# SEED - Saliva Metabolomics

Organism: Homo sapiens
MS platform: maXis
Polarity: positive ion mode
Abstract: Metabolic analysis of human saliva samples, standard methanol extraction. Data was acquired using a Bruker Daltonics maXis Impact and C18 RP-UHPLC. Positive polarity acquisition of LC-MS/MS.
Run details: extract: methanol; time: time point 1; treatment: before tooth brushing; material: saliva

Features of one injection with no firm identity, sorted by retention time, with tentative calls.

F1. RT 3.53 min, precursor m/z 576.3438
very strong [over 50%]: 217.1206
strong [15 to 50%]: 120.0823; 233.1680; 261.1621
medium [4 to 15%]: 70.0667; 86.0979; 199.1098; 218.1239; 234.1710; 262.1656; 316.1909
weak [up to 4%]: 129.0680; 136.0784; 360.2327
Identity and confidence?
Likely formula C29H45N5O7 ([M+H]+, ion C29H46N5O7+).

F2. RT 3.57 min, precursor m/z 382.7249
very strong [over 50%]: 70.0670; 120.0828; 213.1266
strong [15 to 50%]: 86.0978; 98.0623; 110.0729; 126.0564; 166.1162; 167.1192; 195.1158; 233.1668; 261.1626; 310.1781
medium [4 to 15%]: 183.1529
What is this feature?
Fragments with one fitting formula: 167.1192 C9H15N2O+, 126.0564 C6H8NO2+. No confident formula. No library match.

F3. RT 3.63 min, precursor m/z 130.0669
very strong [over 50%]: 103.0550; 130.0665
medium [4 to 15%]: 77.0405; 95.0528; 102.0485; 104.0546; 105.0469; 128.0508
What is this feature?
Fragments with one fitting formula: 128.0508 C9H6N+, 103.0550 C8H7+. No confident formula. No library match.

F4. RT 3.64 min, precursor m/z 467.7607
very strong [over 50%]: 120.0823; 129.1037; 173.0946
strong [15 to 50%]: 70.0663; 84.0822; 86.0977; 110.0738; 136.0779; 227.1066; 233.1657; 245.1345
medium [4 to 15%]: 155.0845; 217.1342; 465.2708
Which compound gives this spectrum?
Fragments with one fitting formula: 129.1037 C6H13N2O+, 70.0663 C4H8N+. No confident formula. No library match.

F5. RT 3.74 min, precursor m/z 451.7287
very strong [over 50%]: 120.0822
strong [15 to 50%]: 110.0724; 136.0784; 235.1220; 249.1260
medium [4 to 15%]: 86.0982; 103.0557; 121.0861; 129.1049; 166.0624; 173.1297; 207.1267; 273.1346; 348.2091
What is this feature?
Fragments with one fitting formula: 173.1297 C8H17N2O2+, 120.0822 C8H10N+. No confident formula. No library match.

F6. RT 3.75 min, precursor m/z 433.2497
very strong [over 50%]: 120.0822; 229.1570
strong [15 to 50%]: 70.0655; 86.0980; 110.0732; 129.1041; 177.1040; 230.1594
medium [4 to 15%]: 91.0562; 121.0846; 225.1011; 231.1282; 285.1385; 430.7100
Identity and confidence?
Fragments with one fitting formula: 120.0822 C8H10N+, 70.0655 C4H8N+. Formula candidates: C19H37N4O5S+, score 0.09. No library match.

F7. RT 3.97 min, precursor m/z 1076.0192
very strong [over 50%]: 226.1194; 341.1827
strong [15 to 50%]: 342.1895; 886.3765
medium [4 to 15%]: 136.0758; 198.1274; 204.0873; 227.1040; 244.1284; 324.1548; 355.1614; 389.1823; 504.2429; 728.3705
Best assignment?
No confident formula. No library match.

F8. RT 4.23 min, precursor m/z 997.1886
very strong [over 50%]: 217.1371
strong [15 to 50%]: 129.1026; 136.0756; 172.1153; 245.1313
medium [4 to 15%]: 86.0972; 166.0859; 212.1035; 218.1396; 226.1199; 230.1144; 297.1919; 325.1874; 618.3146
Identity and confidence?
Fragments with one fitting formula: 86.0972 C5H12N+. No confident formula. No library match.

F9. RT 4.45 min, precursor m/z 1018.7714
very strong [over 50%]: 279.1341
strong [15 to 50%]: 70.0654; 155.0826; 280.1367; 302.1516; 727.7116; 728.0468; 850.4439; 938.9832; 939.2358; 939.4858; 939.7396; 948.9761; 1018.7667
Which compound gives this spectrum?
Fragments with one fitting formula: 155.0826 C7H11N2O2+, 70.0654 C4H8N+. No confident formula. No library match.

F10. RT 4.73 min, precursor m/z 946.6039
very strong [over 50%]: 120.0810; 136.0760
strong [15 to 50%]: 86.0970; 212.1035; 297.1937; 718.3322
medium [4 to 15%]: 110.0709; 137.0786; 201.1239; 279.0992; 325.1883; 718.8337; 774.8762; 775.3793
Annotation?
Fragments with one fitting formula: 120.0810 C8H10N+, 86.0970 C5H12N+. No confident formula. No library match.

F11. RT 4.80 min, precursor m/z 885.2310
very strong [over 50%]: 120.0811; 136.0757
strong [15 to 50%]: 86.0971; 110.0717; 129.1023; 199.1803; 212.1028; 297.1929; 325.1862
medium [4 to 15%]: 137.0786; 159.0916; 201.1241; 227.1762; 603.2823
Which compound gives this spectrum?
Fragments with one fitting formula: 120.0811 C8H10N+, 110.0717 C5H8N3+, 86.0971 C5H12N+. No confident formula. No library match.

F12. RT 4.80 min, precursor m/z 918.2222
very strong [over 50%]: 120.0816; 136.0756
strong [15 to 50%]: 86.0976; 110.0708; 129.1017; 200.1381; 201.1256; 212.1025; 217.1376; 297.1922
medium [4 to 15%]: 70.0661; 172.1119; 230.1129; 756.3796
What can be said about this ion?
Fragments with one fitting formula: 120.0816 C8H10N+, 86.0976 C5H12N+, 70.0661 C4H8N+. No confident formula. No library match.

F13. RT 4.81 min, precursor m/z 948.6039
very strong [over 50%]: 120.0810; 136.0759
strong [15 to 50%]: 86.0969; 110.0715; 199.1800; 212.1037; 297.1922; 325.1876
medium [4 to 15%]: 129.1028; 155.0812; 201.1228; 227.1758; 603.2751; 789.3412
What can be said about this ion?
Fragments with one fitting formula: 120.0810 C8H10N+, 110.0715 C5H8N3+, 86.0969 C5H12N+. No confident formula. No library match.

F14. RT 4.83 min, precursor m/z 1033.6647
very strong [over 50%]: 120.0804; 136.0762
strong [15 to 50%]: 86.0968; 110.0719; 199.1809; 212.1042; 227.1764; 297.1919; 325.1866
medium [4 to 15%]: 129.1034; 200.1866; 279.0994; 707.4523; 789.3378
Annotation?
Fragments with one fitting formula: 129.1034 C6H13N2O+, 110.0719 C5H8N3+, 86.0968 C5H12N+. No confident formula. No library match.

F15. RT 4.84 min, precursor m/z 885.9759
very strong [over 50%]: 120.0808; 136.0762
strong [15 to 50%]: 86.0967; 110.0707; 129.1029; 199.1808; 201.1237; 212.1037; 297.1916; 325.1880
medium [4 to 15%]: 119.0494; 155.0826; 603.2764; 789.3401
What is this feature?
Fragments with one fitting formula: 155.0826 C7H11N2O2+, 129.1029 C6H13N2O+, 120.0808 C8H10N+, 86.0967 C5H12N+. No confident formula. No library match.
